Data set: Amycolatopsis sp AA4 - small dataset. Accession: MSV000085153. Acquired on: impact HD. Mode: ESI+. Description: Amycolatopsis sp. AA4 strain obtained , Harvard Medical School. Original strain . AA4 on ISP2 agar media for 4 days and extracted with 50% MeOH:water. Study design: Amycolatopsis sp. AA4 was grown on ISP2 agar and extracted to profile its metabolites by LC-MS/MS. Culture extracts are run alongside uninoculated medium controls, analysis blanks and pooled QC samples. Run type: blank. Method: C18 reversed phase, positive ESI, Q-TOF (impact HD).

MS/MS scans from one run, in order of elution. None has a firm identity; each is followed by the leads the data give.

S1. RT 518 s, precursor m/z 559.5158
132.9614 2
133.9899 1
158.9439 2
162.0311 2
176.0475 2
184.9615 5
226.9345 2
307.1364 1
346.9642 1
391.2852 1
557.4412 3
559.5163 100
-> Reads as inorganic or metal-containing ion.

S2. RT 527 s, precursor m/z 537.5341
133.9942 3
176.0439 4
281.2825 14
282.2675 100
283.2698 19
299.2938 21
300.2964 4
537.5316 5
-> Tentative formulas, best first: C34H69N2O2+ 0.16. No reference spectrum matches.

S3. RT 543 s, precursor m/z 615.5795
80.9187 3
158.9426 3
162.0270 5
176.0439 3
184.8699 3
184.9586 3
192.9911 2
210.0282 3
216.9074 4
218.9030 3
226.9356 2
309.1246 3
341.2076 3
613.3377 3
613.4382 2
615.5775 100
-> Reads as inorganic or metal-containing ion. This scan alone may not settle the call.

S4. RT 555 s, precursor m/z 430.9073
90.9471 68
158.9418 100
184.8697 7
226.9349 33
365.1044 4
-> Reads as inorganic or metal-containing ion.

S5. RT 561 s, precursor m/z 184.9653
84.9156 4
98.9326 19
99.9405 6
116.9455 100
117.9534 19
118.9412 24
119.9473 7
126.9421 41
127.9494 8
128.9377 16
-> Reads as inorganic or metal-containing ion.

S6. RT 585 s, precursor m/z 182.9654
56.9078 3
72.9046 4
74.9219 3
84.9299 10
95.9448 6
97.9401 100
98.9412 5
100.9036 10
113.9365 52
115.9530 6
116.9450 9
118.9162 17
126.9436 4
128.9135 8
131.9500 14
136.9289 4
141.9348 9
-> Reads as inorganic or metal-containing ion.

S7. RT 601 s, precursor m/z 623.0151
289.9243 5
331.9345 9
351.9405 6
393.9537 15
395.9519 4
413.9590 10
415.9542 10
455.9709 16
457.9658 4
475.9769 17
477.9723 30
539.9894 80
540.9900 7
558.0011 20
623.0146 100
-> Reads as inorganic or metal-containing ion.
